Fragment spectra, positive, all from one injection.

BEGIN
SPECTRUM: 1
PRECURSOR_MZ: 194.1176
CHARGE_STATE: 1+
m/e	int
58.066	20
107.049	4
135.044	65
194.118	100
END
Mass differences fit C3H9N to 135.044. Fragment formulas: 135.044 C8H7O2+, 58.066 C3H8N+. Tentatively (4-carboxyphenyl)methyl-trimethylazanium, C[N+](C)(C)Cc1ccc(C(=O)O)cc1 (C11H16NO2, [M]+). Retention 0.0 min.
Structure candidates for C11H16NO2 [M]+, most likely first: (4-carboxyphenyl)methyl-trimethylazanium, C[N+](C)(C)Cc1ccc(C(=O)O)cc1 (0.58); (3-carboxyphenyl)methyl-trimethylazanium, C[N+](C)(C)Cc1cccc(C(=O)O)c1 (0.06); none of these (0.36)

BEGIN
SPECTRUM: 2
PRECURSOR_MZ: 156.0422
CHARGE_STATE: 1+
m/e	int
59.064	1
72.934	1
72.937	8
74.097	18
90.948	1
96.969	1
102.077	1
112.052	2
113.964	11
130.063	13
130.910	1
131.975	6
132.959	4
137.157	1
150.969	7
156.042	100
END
Likely inorganic or metal-containing ion. A better scan would help confirm this. Retention 0.1 min.

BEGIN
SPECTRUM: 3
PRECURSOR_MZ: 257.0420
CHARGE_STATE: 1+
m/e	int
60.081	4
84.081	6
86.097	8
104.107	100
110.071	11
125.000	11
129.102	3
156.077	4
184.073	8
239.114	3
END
Mass differences fit C5H8O4 to 125.000. Best ion formula, uncertain: C7H14O8P+. This ion alone may not settle the call. Much of the strong signal is not assigned to this ion. Retention 0.2 min.

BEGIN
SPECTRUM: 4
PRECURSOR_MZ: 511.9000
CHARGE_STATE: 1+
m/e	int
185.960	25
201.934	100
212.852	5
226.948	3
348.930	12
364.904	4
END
Likely inorganic or metal-containing ion. Retention 0.2 min.

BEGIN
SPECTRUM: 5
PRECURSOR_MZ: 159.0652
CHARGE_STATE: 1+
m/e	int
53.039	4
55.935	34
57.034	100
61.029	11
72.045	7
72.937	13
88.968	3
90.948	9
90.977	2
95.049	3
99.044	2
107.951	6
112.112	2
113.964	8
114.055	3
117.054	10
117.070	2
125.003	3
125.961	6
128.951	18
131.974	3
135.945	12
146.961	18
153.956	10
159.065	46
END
Mass differences fit C2H2O to 117.054. Fragments: 61.029 C2H5O2+, 57.034 C3H5O+. Best ion formula, uncertain: C7H11O4+. Possibly formed in the source. Retention 0.0 min.

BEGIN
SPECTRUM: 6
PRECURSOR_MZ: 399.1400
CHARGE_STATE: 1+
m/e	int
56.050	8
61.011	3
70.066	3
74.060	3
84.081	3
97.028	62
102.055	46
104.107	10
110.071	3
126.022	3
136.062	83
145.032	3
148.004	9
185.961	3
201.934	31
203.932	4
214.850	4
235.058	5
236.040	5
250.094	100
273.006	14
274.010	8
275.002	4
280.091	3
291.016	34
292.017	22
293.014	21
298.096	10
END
Fragments with one fitting formula: 136.062 C5H6N5+, 104.107 C5H14NO+, 102.055 C4H8NO2+, 97.028 C5H5O2+, 56.050 C3H6N+. Often a marker: 136.062 (protonated adenine); isomers are possible. Retention 0.2 min.

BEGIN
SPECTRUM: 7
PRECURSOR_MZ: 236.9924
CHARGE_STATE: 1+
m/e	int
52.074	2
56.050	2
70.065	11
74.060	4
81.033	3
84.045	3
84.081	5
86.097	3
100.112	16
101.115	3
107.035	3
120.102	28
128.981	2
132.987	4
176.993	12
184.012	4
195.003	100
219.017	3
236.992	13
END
Unassigned. Retention 0.2 min.

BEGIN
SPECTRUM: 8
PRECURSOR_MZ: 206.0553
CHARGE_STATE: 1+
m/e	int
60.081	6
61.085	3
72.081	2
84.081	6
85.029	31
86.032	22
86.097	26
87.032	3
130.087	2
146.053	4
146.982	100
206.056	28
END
Mass differences fit C3H9N to 146.982. Fragment formulas: 146.982 C2H5NaO4P+, 86.097 C5H12N+, 84.081 C5H10N+, 60.081 C3H10N+. Tentatively Phosphocholine, C[N+](C)(C)CCOP(=O)([O-])O (C5H14NO4P, [M+Na]+). Retention 0.3 min.
Structure candidates for C5H14NO4P [M+Na]+, most likely first: Phosphocholine, C[N+](C)(C)CCOP(=O)([O-])O (0.67); none of these (0.33)

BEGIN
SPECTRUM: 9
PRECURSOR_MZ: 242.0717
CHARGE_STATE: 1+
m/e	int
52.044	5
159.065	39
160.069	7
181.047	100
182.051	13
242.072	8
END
Likely triacetin, CC(=O)OCC(COC(C)=O)OC(C)=O (C9H14O6, [M+Na]+). The selected precursor is its M+1 isotope peak. Retention 0.1 min.

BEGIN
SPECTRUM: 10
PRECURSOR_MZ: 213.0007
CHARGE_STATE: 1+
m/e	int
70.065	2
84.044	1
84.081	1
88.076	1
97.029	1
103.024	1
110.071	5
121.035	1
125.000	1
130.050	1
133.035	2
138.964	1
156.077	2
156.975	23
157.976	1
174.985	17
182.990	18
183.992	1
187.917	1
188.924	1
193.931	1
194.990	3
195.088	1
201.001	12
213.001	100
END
Mass differences fit H2O to 194.990, CH2O to 182.990. Tentative formulas, best first: C6H6NaO7+, score 0.59. Top candidate: [M+Na]+ of C6H6O7. If C6H6NaO7+: peaks explained: 194.990 C6H4NaO6+, 182.990 C5H4NaO6+, 174.985 C3H4NaO7+, 156.975 C3H2NaO6+. Retention 0.3 min.

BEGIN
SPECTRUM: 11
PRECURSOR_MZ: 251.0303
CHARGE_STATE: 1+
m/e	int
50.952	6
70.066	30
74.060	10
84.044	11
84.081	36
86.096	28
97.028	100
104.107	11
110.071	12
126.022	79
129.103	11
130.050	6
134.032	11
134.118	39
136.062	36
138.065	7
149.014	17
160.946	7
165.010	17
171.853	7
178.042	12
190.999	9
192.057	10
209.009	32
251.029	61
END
Fragments with one fitting formula: 97.028 C5H5O2+. Retention 0.2 min.

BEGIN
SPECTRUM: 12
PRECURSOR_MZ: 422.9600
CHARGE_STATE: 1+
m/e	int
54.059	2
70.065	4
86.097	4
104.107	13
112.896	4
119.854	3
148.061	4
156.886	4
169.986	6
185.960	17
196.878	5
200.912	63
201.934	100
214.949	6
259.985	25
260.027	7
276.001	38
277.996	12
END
Likely inorganic or metal-containing ion. Retention 0.2 min.

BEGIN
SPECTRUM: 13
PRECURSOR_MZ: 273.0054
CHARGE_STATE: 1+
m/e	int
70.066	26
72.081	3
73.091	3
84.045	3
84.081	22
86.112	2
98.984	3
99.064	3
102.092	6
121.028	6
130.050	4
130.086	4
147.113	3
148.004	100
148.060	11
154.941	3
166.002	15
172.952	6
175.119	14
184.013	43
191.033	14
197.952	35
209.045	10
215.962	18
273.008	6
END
Fragments with one fitting formula: 70.066 C4H8N+. Often a marker: 70.066 (proline immonium); isomers are possible. Retention 0.3 min.

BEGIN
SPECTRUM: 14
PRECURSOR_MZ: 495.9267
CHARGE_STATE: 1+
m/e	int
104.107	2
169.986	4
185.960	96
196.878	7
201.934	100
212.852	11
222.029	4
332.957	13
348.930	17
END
Likely inorganic or metal-containing ion. Retention 0.2 min.

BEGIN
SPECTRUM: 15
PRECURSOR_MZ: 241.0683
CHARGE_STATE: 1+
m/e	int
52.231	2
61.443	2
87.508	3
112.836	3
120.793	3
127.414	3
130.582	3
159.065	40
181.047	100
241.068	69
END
Mass differences fit C2H4O2 to 181.047. Assigned ions: 181.047 C7H10NaO4+, 159.065 C7H11O4+. triacetin, CC(=O)OCC(COC(C)=O)OC(C)=O or a close isomer (C9H14O6, [M+Na]+). Class: Glycerolipids. Retention 0.0 min.
Structure candidates for C9H14O6 [M+Na]+, most likely first: triacetin, CC(=O)OCC(COC(C)=O)OC(C)=O (0.45); none of these (0.55)

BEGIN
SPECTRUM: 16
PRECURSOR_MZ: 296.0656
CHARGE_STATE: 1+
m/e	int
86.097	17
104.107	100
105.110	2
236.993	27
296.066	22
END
Mass differences fit C3H9N to 236.993. Fragment formulas: 236.993 C5H11KO6P+, 104.107 C5H14NO+, 86.097 C5H12N+. Likely Glycero-3-phosphocholine, C[N+](C)(C)CCOP(=O)([O-])OCC(O)CO (C8H20NO6P, [M+K]+). Class: Glycerophospholipids. Retention 0.2 min.
Structure candidates for C8H20NO6P [M+K]+, most likely first: Glycero-3-phosphocholine, C[N+](C)(C)CCOP(=O)([O-])OCC(O)CO (0.87); none of these (0.13)

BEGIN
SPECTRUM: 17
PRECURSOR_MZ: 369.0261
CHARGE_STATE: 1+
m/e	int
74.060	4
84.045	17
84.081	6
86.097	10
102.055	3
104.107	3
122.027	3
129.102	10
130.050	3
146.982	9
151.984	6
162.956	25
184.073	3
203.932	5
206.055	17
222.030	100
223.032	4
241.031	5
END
Fragments with one fitting formula: 129.102 C6H13N2O+, 86.097 C5H12N+, 84.081 C5H10N+, 84.045 C4H6NO+. Often a marker: 84.045 (glutamate or glutamine fragment); isomers are possible. Retention 0.3 min.

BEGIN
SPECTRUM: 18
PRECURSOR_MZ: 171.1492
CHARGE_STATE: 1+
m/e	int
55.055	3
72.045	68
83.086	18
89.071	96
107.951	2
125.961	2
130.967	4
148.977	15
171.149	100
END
Assigned ions: 89.071 C3H9N2O+, 83.086 C6H11+, 72.045 C3H6NO+. C9H19N2O+; most likely C9H18N2O as [M+H]+. No structure assigned. Retention 0.0 min.
Structure candidates for C9H18N2O [M+H]+, most likely first: 3-Cyclohexyl-1,1-dimethylurea, CN(C)C(=O)NC1CCCCC1 (0.28); none of these (0.72)

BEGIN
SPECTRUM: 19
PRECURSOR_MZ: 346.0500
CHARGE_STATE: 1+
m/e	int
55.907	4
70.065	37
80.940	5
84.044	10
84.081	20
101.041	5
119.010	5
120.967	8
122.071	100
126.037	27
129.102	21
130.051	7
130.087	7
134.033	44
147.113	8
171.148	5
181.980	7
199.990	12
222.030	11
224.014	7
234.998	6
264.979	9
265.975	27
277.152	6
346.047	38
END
Fragments with one fitting formula: 129.102 C6H13N2O+, 122.071 C6H8N3+, 84.081 C5H10N+, 84.044 C4H6NO+, 70.065 C4H8N+. Often a marker: 84.081 (lysine or pipecolate immonium), 70.065 (proline immonium); isomers are possible. Retention 0.3 min.

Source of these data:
Organism or sample type: Mus musculus
Instrument: Q Exactive
Sample: material: ileum; method: reverse phase C18, positive ESI, Q Exactive; extract: methanol-water (1:1)
Project: ABX 3D Mouse Plates 1-16
MassIVE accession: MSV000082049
